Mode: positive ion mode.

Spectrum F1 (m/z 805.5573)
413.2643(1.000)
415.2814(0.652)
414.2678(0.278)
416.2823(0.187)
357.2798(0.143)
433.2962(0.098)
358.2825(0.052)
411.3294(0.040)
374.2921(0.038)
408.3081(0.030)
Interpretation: [M+Na]+ of C48H78O8; a weak lead is CC(CCC(=O)O)C1CCC2C3C(O)CC4CC(OC(=O)CCC(C)C5CCC6C7C(O)CC8CC(O)CCC8(C)C7CC(O)C56C)CCC4(C)C3CCC12C or something close to it. This ion alone may not settle the call. Confidence 0.50. Observed at 6.3 min.
Fragment ions: m/z 357.2798 C24H37O2+ | m/z 413.2643 C24H38NaO4+ | m/z 415.2814 C24H40NaO4+

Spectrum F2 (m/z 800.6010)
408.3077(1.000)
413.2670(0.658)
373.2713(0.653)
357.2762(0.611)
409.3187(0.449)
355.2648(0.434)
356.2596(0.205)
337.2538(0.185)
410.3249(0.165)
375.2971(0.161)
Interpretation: Tentative composition C48H82NO8+. Confidence 0.62. Observed at 6.3 min.
Fragment ions: m/z 337.2538 C24H33O+ | m/z 355.2648 C24H35O2+ | m/z 356.2596 C23H34NO2+ | m/z 409.3187 C21H45O7+ | m/z 413.2670 C26H37O4+

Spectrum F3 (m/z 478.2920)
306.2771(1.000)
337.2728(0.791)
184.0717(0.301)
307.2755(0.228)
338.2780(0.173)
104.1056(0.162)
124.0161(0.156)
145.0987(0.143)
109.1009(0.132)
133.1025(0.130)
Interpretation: Ion formula C23H45NO7P+; adduct and structure open. This scan alone may not settle the call. Observed at 6.3 min.

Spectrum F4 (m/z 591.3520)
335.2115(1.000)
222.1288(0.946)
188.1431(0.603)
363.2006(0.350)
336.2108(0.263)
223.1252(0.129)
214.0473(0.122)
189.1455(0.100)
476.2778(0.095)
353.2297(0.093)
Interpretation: Tentative composition C34H47N4O5+. Confidence 0.63. Observed at 6.4 min.
Fragment ions: m/z 188.1431 C13H18N+ | m/z 214.0473 C7H8N3O5+ | m/z 222.1288 C16H16N+ | m/z 335.2115 C22H27N2O+ | m/z 336.2108 C23H28O2+• | m/z 476.2778 C30H38NO4+

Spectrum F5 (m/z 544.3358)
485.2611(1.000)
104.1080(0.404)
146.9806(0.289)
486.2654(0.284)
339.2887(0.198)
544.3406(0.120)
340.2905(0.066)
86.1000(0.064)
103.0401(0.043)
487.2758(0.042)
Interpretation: Ion formula C26H52NNaO7P+; adduct and structure open. Observed at 6.7 min.

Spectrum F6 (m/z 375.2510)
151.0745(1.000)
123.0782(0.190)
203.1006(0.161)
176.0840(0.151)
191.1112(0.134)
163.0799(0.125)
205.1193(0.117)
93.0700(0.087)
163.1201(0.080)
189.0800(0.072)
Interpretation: Tentative composition C23H35O4+. Observed at 7.0 min.

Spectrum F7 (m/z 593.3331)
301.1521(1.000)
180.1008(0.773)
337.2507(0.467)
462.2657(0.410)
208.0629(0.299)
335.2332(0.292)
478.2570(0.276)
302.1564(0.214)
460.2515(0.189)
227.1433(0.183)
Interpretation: Tentative composition C33H45N4O6+. Likely class: Tetrapyrroles and derivatives. This scan alone may not settle the call. Confidence 0.82. Observed at 7.1 min.
Fragment ions: m/z 208.0629 C13H8N2O+• | m/z 227.1433 C16H19O+ | m/z 301.1521 C12H21N4O5+ | m/z 335.2332 C19H31N2O3+ | m/z 337.2507 C19H33N2O3+ | m/z 462.2657 C29H36NO4+ | m/z 478.2570 C29H36NO5+
Structure candidates for C33H44N4O6 [M+H]+, most likely first: Urobilinogen, CCC1=C(C)C(Cc2[nH]c(Cc3[nH]c(CC4NC(=O)C(C)=C4CC)c(C)c3CCC(=O)O)c(CCC(=O)O)c2C)NC1=O, p=9% | CCC1=C(C)C(Cc2[nH]c(Cc3[nH]c(C=C4NC(=O)C(C)C4CC)c(C)c3CCC(O)O)c(CCC(=O)O)c2C)=NC1=O, p=3% | C=CC1=C(C)C(Cc2[nH]c(Cc3[nH]c(C=C4NC(=O)C(C)C4CC)c(C)c3CCC(O)O)c(CCC(=O)O)c2C)NC1=O, p=3% | CCC1=C(C)C(Cc2[nH]c(Cc3[nH]c(C=C4NC(O)C(C)C4CC)c(C)c3CCC(=O)O)c(CCC(=O)O)c2C)=NC1=O, p=3% | C=CC1=C(C)C(Cc2[nH]c(Cc3[nH]c(CC4NC(=O)C(C)C4CC)c(C)c3CCC(=O)O)c(CCC(=O)O)c2C)NC1=O, p=3% | none of these, p=79%

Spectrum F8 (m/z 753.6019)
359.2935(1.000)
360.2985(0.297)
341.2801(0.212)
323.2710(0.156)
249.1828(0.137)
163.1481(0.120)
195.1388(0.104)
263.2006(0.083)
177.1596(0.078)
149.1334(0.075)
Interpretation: Ion formula C48H81O6+; adduct and structure open. This scan alone may not settle the call. Confidence 0.98. Observed at 7.2 min.
Fragment ions: m/z 149.1334 C11H17+ | m/z 163.1481 C12H19+ | m/z 195.1388 C12H19O2+ | m/z 263.2006 C17H27O2+ | m/z 359.2935 C24H39O2+

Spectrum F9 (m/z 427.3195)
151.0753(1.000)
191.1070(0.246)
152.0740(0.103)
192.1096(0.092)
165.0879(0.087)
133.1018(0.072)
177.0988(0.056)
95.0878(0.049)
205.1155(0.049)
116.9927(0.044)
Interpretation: Ion C28H43O3+, likely [M+H]+ of C28H42O3; structure open. Likely class: Prenol lipids. Confidence 0.76. Observed at 7.4 min.
Fragment ions: m/z 133.1018 C10H13+ | m/z 151.0753 C9H11O2+ | m/z 191.1070 C12H15O2+
Structure candidates for C28H42O3 [M+H]+, most likely first: 13'-Hydroxy-gamma-tocotrienol, CC(=CCCC(C)=CCCC(C)=CCCC1(C)CCc2cc(O)c(C)c(C)c2O1)CO, p=8% | CC(C)=CCCC(C)=CCCC(C)=CCCC1(C)CCc2cc(OO)c(C)c(C)c2O1, p=3% | none of these, p=89%

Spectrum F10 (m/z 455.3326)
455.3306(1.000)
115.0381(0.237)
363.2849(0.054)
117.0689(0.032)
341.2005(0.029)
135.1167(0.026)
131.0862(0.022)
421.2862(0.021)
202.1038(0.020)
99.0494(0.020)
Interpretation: Small ions: 135.1167 C10H15+, 131.0862 C10H11+. Formula: undetermined. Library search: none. Observed at 7.4 min.

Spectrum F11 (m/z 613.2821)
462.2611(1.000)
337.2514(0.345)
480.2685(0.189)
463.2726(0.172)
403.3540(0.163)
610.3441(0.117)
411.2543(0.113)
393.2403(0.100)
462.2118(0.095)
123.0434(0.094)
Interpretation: Formula: undetermined. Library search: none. Observed at 7.7 min.

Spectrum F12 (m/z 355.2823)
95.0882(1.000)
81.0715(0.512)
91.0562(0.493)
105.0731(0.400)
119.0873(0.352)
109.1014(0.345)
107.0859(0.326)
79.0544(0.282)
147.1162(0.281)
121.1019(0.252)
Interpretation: Tentative composition C21H39O4+. Much of the strong signal is not assigned to this ion. Observed at 7.9 min.

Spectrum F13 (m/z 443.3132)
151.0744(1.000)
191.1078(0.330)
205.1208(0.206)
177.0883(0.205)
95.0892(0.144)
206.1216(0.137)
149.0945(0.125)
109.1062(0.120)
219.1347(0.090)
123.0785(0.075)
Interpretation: Tentative composition C28H43O4+. This scan alone may not settle the call. Observed at 8.1 min.

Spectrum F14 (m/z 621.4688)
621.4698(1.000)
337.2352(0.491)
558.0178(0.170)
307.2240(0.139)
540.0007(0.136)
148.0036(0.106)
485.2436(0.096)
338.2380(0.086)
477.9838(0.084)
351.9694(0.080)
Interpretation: Tentative composition C35H66NaO7+. Observed at 8.5 min.

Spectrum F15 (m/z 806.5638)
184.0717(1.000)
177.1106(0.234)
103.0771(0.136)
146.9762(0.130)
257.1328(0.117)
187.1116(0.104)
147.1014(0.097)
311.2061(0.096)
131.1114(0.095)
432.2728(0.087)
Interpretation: Tentative composition C46H81NO8P+. This scan alone may not settle the call. Observed at 8.7 min.

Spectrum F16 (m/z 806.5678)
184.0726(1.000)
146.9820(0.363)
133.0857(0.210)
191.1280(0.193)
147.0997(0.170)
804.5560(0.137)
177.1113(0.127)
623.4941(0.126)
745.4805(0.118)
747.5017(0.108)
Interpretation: Likely the lipid PC 38:6 (C46H80NO8P, [M+H]+). Confidence 0.83. Observed at 8.9 min.
Fragment ions: m/z 184.0726 C5H15NO4P+ | m/z 191.1280 C9H19O4+ | m/z 747.5017 C43H72O8P+ loss of C3H9N

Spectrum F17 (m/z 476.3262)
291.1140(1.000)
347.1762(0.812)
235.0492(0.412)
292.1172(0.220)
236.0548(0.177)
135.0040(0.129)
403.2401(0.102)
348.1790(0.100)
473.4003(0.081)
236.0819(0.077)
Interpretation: Ion C30H42N3O2+, likely [M+H]+ of C30H41N3O2; structure open. This scan alone may not settle the call. Confidence 0.73. Observed at 9.7 min.
Fragment ions: m/z 236.0819 C14H10N3O+ | m/z 291.1140 C18H15N2O2+ | m/z 347.1762 C22H23N2O2+ | m/z 403.2401 C26H31N2O2+ loss of C4H11N
Structure candidates for C30H38N2O2 [M+NH4]+, most likely first: Elacestrant, CCNCCc1ccc(CN(CC)c2cc(OC)ccc2C2CCc3cc(O)ccc3C2)cc1, p=13% | none of these, p=87%

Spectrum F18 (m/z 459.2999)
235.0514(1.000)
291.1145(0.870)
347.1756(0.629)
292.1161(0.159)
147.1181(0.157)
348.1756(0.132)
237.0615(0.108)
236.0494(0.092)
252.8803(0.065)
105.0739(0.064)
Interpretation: Ion C28H44O3P+, likely [M+H]+ of C28H43O3P; structure open. Likely class: Benzene and substituted derivatives. Confidence 0.89. Observed at 9.7 min.
Fragment ions: m/z 147.1181 C11H15+ | m/z 235.0514 C12H12O3P+ | m/z 291.1145 C16H20O3P+ | m/z 347.1756 C20H28O3P+
Structure candidates for C28H43O3P [M+H]+, most likely first: bis(2,4-ditert-butylphenyl) hydrogen phosphite, CC(C)(C)c1ccc(OP(O)Oc2ccc(C(C)(C)C)cc2C(C)(C)C)c(C(C)(C)C)c1, p=49% | bis(3,5-ditert-butylphenyl) hydrogen phosphite, CC(C)(C)c1cc(OP(O)Oc2cc(C(C)(C)C)cc(C(C)(C)C)c2)cc(C(C)(C)C)c1, p=3% | bis(3,4-ditert-butylphenyl) hydrogen phosphite, CC(C)(C)c1ccc(OP(O)Oc2ccc(C(C)(C)C)c(C(C)(C)C)c2)cc1C(C)(C)C, p=3% | none of these, p=45%

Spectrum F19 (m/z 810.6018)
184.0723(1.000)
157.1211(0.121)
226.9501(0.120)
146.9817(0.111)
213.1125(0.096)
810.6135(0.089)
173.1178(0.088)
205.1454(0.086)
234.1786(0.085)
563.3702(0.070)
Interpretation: Tentative composition C46H85NO8P+. Likely class: Glycerophospholipids. Confidence 0.80. Observed at 10.1 min.
Fragment ions: m/z 173.1178 C9H17O3+ | m/z 184.0723 C9H12O4+• | m/z 213.1125 C11H17O4+ | m/z 563.3702 C29H56O8P+

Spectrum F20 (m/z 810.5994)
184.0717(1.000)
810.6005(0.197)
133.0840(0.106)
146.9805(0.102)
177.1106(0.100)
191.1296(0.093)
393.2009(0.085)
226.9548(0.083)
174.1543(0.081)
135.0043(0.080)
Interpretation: Tentative composition C46H85NO8P+. Observed at 10.2 min.

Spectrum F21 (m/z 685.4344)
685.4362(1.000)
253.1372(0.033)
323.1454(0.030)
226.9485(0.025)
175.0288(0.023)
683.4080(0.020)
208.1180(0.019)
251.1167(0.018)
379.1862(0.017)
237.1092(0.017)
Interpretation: Tentative composition C42H63NaO4P+. This ion alone may not settle the call. Observed at 12.0 min.

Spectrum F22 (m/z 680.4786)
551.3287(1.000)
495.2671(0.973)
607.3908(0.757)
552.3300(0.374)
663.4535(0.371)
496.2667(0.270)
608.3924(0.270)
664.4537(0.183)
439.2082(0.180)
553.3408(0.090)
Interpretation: Likely Tris(2,4-di-tert-butylphenyl)phosphate, CC(C)(C)c1ccc(OP(=O)(Oc2ccc(C(C)(C)C)cc2C(C)(C)C)Oc2ccc(C(C)(C)C)cc2C(C)(C)C)c(C(C)(C)C)c1 (C42H63O4P, [M+NH4]+). Likely class: Organic phosphoric acids and derivatives. Confidence 0.79. Observed at 12.0 min.
Fragment ions: m/z 495.2671 C30H40O4P+ | m/z 551.3287 C34H48O4P+ | m/z 607.3908 C38H56O4P+ loss of C4H11N | m/z 663.4535 C42H64O4P+ loss of NH3 | m/z 664.4537 C41H63NO4P+ loss of CH4
Structure candidates for C42H63O4P [M+NH4]+, most likely first: Tris(2,4-di-tert-butylphenyl)phosphate, CC(C)(C)c1ccc(OP(=O)(Oc2ccc(C(C)(C)C)cc2C(C)(C)C)Oc2ccc(C(C)(C)C)cc2C(C)(C)C)c(C(C)(C)C)c1, p=79% | none of these, p=21%

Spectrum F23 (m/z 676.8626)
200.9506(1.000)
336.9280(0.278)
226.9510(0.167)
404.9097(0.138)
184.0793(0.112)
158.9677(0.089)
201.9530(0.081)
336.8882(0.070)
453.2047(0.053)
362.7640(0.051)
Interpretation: Reads as inorganic or metal-containing ion. Confidence 0.80. Observed at 13.2 min.

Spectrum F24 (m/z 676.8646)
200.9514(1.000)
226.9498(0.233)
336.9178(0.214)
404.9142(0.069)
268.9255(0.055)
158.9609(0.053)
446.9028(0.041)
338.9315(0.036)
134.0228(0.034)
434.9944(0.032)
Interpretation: Reads as inorganic or metal-containing ion. Confidence 0.80. Observed at 13.2 min.

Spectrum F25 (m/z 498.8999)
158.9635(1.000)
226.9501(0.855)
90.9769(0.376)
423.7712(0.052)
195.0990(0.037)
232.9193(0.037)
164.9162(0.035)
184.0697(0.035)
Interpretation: Likely salt cluster ion: C7H3O10F6Na6+. Confidence 0.96. Observed at 13.3 min.

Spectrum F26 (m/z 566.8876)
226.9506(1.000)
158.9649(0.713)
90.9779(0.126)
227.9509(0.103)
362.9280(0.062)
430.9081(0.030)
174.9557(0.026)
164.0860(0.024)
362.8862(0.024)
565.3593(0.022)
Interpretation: Reads as inorganic or metal-containing ion. Confidence 0.80. Observed at 13.3 min.

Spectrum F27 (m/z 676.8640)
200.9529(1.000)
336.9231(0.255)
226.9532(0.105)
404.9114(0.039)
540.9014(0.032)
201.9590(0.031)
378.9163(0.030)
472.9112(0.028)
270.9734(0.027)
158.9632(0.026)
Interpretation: Reads as inorganic or metal-containing ion. Confidence 0.80. Observed at 13.3 min.

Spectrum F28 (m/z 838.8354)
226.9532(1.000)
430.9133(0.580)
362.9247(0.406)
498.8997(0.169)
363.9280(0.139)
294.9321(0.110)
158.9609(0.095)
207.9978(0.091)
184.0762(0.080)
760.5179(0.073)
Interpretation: Likely salt cluster ion: C9H8O17F12P2Na7+. Confidence 0.76. Observed at 13.3 min.

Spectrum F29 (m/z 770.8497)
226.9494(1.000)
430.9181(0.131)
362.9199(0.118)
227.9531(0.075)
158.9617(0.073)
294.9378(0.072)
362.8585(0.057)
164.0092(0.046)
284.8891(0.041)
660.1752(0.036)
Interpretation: Likely salt cluster ion: C11H7O18F6Na10+. This scan alone may not settle the call. Confidence 0.88. Observed at 13.3 min.

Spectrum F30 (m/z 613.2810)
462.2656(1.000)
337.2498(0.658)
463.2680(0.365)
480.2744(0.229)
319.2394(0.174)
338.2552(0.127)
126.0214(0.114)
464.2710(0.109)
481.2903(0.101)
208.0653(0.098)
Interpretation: [M+NH4]+ of C26H45NO10S2; a weak lead is 3-Sulfocholyltaurine, CC(CCC(=O)NCCS(=O)(=O)O)C1CCC2C3C(O)CC4CC(OS(=O)(=O)O)CCC4(C)C3CC(O)C12C or something close to it. Likely class: Steroids and steroid derivatives. Confidence 0.52. Observed at 13.5 min.
Fragment ions: m/z 208.0653 C7H14NO4S+ | m/z 319.2394 C19H31N2O2+ | m/z 337.2498 C19H33N2O3+ | m/z 481.2903 C25H41N2O7+
Structure candidates for C26H45NO10S2 [M+NH4]+, most likely first: 3-Sulfocholyltaurine, CC(CCC(=O)NCCS(=O)(=O)O)C1CCC2C3C(O)CC4CC(OS(=O)(=O)O)CCC4(C)C3CC(O)C12C, p=14% | CC(CCC(=O)NCCS(=O)(=O)O)C1CCC2C3C(OS(=O)(=O)O)CC4CC(O)CCC4(C)C3CC(O)C12C, p=14% | CC(CCC(=O)NCCS(=O)(=O)O)C1CCC2C3C(O)CC4CC(O)CCC4(C)C3CC(OS(=O)(=O)O)C12C (in silico), p=3% | none of these, p=69%

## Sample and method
Organism or sample type: Mus musculus
Mass spectrometer: maXis 4G
Study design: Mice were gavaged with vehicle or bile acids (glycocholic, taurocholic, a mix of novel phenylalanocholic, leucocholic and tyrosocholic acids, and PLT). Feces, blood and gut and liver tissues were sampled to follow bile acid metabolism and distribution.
Treatment: glycocholic acid gavage
Extract: methanol-water (7:3)
Material: feces
Dataset: Bile acids gavage experiment
MassIVE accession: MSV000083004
